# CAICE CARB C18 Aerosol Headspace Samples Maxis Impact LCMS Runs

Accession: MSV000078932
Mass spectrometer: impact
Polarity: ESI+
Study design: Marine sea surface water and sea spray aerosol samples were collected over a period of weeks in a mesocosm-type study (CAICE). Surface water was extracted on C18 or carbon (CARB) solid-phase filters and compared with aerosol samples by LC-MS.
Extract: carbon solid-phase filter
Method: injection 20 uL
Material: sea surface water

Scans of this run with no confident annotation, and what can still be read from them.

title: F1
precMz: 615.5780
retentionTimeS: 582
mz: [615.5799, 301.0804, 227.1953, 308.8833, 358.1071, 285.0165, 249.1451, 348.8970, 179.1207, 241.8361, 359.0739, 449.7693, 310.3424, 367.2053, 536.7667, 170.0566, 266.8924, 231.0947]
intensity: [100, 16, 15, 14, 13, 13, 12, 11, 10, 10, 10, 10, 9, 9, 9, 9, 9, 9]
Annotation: Ion formula probably C38H76N2NaO2+. Another ion of the same compound would help confirm this.

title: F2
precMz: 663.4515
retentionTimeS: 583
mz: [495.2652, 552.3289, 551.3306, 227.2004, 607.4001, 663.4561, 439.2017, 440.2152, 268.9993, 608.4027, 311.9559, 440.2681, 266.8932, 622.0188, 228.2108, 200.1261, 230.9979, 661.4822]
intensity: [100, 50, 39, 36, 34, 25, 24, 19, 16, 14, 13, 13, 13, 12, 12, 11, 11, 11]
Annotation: Ion C42H64O4P+, likely [M+H]+ of C42H63O4P; structure open.

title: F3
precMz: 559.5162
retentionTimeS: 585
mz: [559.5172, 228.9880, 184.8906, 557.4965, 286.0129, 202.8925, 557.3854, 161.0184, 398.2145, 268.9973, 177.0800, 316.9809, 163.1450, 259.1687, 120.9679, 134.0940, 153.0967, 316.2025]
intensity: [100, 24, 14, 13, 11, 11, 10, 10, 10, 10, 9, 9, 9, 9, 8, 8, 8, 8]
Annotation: Ion formula C34H68N2NaO2+; adduct and structure open. Another ion of the same compound would help confirm this.

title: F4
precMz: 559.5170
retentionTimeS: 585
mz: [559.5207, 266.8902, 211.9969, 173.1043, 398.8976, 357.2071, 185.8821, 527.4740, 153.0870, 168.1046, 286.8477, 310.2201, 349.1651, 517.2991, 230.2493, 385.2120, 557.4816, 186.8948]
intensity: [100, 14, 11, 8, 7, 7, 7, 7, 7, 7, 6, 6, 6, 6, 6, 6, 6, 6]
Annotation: Ion formula C34H68N2NaO2+; adduct and structure open. Another ion of the same compound would help confirm this.

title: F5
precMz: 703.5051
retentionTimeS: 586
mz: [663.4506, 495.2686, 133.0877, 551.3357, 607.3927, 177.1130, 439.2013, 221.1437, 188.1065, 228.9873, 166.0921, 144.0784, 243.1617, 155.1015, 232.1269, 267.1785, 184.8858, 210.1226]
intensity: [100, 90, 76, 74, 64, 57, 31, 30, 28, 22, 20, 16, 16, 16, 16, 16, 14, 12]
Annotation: Formula: undetermined. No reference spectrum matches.

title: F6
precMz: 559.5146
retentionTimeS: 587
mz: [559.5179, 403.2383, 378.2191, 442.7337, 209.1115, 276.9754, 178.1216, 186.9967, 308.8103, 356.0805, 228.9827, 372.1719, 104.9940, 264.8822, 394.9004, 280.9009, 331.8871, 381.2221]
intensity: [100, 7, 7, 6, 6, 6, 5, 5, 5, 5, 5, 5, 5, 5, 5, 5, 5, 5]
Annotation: Ion formula C34H68N2NaO2+; adduct and structure open. Another ion of the same compound would help confirm this.

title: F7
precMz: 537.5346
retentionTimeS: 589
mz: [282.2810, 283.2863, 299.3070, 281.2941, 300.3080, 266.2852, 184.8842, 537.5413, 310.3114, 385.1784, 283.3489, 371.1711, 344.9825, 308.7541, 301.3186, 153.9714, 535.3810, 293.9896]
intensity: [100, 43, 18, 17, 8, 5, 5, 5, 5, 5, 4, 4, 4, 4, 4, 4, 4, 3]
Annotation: [M+H]+ of C34H68N2O2; a weak lead is N-[2-(hexadecanoylamino)ethyl]hexadecanamide, CCCCCCCCCCCCCCCC(=O)NCCNC(=O)CCCCCCCCCCCCCCC or something close to it. Class: Fatty Acyls.
Peak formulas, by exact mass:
266.2852: C18H36N+
281.2941: C18H37N2+
282.2810: C18H36NO+
299.3070: C18H39N2O+
310.3114: C20H40NO+
537.5413: C34H69N2O2+ precursor
Structure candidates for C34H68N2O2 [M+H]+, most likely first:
N-[2-(hexadecanoylamino)ethyl]hexadecanamide, CCCCCCCCCCCCCCCC(=O)NCCNC(=O)CCCCCCCCCCCCCCC, p=0.63
other, p=0.37

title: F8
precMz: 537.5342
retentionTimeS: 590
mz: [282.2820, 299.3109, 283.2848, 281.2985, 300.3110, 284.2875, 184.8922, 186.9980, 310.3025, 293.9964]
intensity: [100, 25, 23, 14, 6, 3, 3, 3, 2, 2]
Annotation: [M+H]+ of C34H68N2O2; a weak lead is N-[2-(hexadecanoylamino)ethyl]hexadecanamide, CCCCCCCCCCCCCCCC(=O)NCCNC(=O)CCCCCCCCCCCCCCC or something close to it. Class: Fatty Acyls.
Peak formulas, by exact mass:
282.2820: C18H36NO+
Structure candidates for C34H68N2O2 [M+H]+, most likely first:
N-[2-(hexadecanoylamino)ethyl]hexadecanamide, CCCCCCCCCCCCCCCC(=O)NCCNC(=O)CCCCCCCCCCCCCCC, p=0.65
other, p=0.35

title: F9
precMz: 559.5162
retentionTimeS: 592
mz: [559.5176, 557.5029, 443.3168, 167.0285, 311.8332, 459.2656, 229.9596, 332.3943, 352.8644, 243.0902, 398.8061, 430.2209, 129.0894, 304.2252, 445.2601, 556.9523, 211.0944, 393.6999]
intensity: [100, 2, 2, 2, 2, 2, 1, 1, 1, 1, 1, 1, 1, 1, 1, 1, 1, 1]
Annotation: Ion formula probably C34H68N2NaO2+. Another ion of the same compound would help confirm this.

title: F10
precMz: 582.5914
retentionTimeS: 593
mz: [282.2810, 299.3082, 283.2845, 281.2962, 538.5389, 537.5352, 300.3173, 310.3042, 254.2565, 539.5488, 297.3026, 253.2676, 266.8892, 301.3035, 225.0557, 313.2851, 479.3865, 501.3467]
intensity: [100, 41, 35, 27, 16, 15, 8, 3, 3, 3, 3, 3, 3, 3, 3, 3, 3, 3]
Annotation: [M+NH4]+ of C36H72N2O2; a weak lead is N-[2-(hexadecanoylamino)ethyl]octadecanamide, CCCCCCCCCCCCCCCCCC(=O)NCCNC(=O)CCCCCCCCCCCCCCC or something close to it.
Peak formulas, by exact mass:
281.2962: C18H37N2+
282.2810: C18H36NO+
299.3082: C18H39N2O+
537.5352: C34H69N2O2+ (loss of C2H7N)
Structure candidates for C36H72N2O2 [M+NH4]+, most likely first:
N-[2-(hexadecanoylamino)ethyl]octadecanamide, CCCCCCCCCCCCCCCCCC(=O)NCCNC(=O)CCCCCCCCCCCCCCC, p=0.68
other, p=0.32

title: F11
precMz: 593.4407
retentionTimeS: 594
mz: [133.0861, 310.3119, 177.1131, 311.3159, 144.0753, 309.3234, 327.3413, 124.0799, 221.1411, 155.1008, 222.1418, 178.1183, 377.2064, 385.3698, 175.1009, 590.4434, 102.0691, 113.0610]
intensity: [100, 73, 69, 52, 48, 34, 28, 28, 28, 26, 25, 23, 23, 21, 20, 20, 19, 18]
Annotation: Formula: undetermined. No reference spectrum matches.

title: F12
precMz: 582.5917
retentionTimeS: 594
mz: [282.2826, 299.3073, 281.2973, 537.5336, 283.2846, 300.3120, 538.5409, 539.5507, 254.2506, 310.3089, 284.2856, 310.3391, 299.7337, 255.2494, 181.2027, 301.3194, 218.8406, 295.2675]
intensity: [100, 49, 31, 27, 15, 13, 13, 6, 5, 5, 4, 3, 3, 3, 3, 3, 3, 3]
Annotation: Ion formula probably C36H76N3O2+.

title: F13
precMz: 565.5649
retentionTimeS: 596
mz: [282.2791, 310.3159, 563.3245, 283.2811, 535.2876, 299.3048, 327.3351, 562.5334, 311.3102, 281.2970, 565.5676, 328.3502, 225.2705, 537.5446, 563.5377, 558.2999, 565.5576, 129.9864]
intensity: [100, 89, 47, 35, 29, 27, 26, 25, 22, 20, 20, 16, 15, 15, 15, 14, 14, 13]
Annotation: Ion formula probably C36H73N2O2+. Another ion of the same compound would help confirm this. Some main peaks are unassigned, so the spectrum may be mixed.

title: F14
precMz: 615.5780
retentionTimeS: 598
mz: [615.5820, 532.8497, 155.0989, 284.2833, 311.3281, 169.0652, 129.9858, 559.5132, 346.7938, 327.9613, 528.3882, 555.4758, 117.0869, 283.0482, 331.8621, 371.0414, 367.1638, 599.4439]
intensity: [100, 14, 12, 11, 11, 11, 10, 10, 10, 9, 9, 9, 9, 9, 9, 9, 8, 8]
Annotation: Ion formula probably C38H76N2NaO2+. Another ion of the same compound would help confirm this.

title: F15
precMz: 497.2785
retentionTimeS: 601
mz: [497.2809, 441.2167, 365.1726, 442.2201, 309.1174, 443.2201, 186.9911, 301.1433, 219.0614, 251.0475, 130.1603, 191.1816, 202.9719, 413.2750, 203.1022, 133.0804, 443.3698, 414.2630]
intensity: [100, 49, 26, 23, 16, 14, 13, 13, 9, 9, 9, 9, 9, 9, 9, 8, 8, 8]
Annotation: Mass differences fit C4H8 to 441.2167. Low-mass fragments fit 130.1603 C8H20N+. Formula: undetermined. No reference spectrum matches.
